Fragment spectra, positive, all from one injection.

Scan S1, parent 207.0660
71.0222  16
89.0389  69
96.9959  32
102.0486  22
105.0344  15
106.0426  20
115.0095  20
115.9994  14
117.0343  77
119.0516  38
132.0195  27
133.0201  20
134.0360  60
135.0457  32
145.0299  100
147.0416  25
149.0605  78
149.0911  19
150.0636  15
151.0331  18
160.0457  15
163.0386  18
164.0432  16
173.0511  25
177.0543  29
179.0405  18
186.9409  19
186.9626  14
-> Likely formula C11H10O4 ([M+H]+, ion C11H11O4+). Retention time: 255 s.

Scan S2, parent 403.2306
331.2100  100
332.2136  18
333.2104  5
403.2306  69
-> Likely formula C18H36O8 ([M+Na]+, ion C18H36NaO8+). Retention time: 253 s.
Ranked candidates for C18H36O8 [M+Na]+: CC(O)COC(C)COC(C)COC(C)COC(C)COCCC(=O)O, p=0.30 | CCC(C)COCCOCCOCCOCCOCCOCCC(=O)O, p=0.12 | CC(O)COC(C)COC(C)COC(C)COC(C)COC(C)C(=O)O (in silico), p=0.03 | something else, p=0.55

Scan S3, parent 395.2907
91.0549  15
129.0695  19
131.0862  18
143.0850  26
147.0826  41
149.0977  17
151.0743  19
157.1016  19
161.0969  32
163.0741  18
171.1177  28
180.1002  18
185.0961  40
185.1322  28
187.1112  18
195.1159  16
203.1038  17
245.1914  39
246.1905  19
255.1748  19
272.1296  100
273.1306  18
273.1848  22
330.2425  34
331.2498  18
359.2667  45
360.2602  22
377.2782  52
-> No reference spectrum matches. No formula scored well. Losses from the precursor: H2O to 377.2782. By mass alone: 171.1177 C13H15+, 157.1016 C12H13+, 149.0977 C10H13O+, 131.0862 C10H11+, 91.0549 C7H7+. Possible markers: 91.0549 (benzyl or tropylium). Retention time: 286 s.

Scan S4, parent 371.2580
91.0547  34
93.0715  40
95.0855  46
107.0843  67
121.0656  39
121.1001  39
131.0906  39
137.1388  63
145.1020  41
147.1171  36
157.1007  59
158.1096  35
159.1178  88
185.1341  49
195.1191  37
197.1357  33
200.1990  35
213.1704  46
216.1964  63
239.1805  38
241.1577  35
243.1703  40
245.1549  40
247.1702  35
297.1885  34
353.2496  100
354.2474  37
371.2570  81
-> Ion formula C24H35O3+; adduct and structure open. Retention time: 274 s.

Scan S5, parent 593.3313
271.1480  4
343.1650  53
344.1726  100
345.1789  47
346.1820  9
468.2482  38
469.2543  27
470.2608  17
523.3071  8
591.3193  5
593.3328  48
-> Likely formula C33H44N4O6 ([M+H]+, ion C33H45N4O6+). Likely class: Tetrapyrroles and derivatives. Retention time: 248 s.
Ranked candidates for C33H44N4O6 [M+H]+: CCC1=C(C)C(=O)NC1CC1=NC(=Cc2[nH]c(CC3NC(=O)C(CC)C3C)c(C)c2CCC(=O)O)C(CCC(=O)O)=C1C (in silico), p=0.12 | CCC=C(C)C(Cc1[nH]c(C=C2N=C(CC3NC(=O)C(C)=C3CC)C(C)=C2CCC(=O)O)c(CCC(=O)O)c1C)NC=O, p=0.04 | something else, p=0.84
Peak formulas, by exact mass: 271.1480: C21H19+ | 343.1650: C19H23N2O4+ | 468.2482: C26H34N3O5+ | 593.3328: precursor

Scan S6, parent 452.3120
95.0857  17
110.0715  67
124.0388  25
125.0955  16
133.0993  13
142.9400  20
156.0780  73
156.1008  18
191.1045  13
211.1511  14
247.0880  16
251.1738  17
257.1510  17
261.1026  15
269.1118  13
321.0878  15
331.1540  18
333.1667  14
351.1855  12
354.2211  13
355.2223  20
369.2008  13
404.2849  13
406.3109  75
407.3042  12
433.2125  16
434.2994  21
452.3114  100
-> Best ion formula, uncertain: C24H42N3O5+. Retention time: 267 s.

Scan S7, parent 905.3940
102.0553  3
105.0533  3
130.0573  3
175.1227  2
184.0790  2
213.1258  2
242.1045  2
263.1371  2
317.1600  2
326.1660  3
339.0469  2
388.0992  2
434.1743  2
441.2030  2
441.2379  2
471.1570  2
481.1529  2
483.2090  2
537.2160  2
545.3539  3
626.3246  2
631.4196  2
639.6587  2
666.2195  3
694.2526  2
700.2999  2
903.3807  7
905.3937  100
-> Best ion formula, uncertain: C49H54N8NaO8+. This scan alone may not settle the call. Retention time: 258 s.
Peak formulas, by exact mass: 102.0553: C4H8NO2+ | 175.1227: C11H15N2+ | 213.1258: C13H18NaO+ | 905.3937: precursor

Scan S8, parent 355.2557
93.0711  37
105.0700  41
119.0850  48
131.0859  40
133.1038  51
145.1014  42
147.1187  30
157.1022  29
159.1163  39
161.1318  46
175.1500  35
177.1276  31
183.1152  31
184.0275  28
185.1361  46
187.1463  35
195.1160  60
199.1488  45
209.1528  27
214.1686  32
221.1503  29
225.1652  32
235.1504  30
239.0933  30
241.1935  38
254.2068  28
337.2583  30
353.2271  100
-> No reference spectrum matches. No formula scored well. By mass alone: 145.1014 C11H13+, 131.0859 C10H11+, 105.0700 C8H9+, 93.0711 C7H9+. Retention time: 294 s.

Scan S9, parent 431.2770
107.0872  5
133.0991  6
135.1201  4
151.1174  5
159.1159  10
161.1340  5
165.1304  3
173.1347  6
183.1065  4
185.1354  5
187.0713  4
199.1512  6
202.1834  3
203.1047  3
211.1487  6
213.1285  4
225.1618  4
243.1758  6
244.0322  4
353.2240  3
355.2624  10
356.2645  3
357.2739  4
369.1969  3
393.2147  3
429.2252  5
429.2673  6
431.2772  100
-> Best ion formula, uncertain: C24H40NaO5+. Retention time: 290 s.

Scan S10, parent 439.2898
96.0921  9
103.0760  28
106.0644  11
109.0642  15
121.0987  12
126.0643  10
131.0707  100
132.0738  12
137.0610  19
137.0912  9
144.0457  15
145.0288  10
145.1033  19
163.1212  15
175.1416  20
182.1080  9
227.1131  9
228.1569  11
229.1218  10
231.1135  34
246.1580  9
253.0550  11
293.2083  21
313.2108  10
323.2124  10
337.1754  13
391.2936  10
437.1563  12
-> Best ion formula, uncertain: C21H43O9+. Another ion of the same compound would help confirm this. Retention time: 279 s.

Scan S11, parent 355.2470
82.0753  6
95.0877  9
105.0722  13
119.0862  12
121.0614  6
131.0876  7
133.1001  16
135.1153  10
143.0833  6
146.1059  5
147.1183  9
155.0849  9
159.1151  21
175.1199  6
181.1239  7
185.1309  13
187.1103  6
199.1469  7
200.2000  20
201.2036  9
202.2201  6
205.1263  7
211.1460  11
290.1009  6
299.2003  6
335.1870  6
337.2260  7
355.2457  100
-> Ion formula C20H35O5+; adduct and structure open. This scan alone may not settle the call. Retention time: 281 s.

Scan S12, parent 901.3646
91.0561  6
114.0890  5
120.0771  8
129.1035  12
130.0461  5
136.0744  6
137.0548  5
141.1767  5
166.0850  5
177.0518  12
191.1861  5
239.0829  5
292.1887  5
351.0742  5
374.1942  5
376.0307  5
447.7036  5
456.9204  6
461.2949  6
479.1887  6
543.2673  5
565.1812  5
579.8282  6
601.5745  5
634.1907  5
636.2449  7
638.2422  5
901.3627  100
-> Best ion formula, uncertain: C48H54N4NaO12+. Another ion of the same compound would help confirm this. Retention time: 268 s.
Peak formulas, by exact mass: 120.0771: C3H10N3O2+ | 129.1035: C6H13N2O+ | 136.0744: C6H11NNaO+ | 137.0548: C3H9N2O4+ | 166.0850: C7H13NNaO2+ | 191.1861: C8H23N4O+ | 901.3627: precursor

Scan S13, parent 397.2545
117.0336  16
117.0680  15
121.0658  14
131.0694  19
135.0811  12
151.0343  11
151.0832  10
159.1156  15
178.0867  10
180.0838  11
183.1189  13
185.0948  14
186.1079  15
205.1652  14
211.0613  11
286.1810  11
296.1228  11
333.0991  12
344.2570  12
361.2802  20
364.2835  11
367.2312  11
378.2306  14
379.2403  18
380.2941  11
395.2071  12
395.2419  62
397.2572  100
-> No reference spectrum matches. No formula scored well. By mass alone: 121.0658 C8H9O+. Retention time: 254 s.

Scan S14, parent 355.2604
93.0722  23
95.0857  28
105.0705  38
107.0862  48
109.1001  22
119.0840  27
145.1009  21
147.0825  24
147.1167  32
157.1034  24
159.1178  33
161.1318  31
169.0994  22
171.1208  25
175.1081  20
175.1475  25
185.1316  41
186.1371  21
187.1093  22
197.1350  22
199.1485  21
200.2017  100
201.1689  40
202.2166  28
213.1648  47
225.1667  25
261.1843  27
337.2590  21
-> Best ion formula, uncertain: C22H36NaO2+. Retention time: 280 s.
Peak formulas, by exact mass: 95.0857: C7H11+ | 105.0705: C8H9+ | 107.0862: C8H11+ | 145.1009: C11H13+ | 147.1167: C11H15+ | 159.1178: C12H15+ | 187.1093: C11H16NaO+ | 199.1485: C15H19+ | 213.1648: C16H21+

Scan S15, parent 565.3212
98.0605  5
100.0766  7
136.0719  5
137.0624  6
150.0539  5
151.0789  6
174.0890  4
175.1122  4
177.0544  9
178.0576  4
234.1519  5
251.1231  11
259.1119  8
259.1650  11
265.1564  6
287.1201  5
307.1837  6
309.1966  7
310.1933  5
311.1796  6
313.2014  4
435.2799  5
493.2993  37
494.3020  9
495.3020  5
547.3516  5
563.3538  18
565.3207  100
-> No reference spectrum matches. No formula scored well. By mass alone: 100.0766 C5H10NO+. Retention time: 259 s.

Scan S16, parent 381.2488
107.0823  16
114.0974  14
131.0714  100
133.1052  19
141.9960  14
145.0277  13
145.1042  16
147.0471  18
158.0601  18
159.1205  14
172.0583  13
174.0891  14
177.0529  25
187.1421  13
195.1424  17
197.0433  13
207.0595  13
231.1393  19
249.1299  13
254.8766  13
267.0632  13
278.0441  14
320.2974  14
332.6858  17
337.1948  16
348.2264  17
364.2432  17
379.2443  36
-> Best ion formula, uncertain: C18H37O8+. Another ion of the same compound would help confirm this. Some main peaks are unassigned, so the spectrum may be mixed. Retention time: 256 s.

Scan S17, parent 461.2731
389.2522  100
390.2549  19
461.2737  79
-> Likely formula C21H42O9 ([M+Na]+, ion C21H42NaO9+). Retention time: 278 s.
Ranked candidates for C21H42O9 [M+Na]+: CC(O)COC(C)COC(C)COC(C)COC(C)COC(C)COCCC(=O)O, p=0.24 | CC(O)COC(C)COC(C)COC(C)COC(C)COC(C)COC(C)C(=O)O (in silico), p=0.11 | something else, p=0.65

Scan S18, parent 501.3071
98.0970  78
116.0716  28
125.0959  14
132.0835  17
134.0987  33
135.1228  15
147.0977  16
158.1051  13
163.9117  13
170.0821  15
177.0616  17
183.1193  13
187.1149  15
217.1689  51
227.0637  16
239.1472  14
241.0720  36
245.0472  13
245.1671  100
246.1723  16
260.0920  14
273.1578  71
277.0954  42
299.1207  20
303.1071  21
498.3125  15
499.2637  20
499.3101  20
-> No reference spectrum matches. No formula scored well. By mass alone: 116.0716 C5H10NO2+, 98.0970 C6H12N+. Retention time: 264 s.

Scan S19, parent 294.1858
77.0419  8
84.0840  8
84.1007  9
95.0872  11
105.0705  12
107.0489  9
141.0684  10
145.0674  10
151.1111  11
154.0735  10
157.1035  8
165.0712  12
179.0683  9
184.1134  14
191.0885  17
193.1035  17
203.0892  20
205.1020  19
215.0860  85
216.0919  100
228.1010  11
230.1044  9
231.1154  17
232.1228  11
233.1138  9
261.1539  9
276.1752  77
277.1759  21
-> Ion formula C20H24NO+; adduct and structure open. This scan alone may not settle the call. Retention time: 258 s.

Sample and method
Organism: Mus musculus
Instrument: maXis
Method: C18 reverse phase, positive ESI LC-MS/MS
Treatment stage: Treatment
Treatment: pHMO in drinking water
Material: feces
Time: day of treatment: d6
Keywords: Metabolomics
Accession: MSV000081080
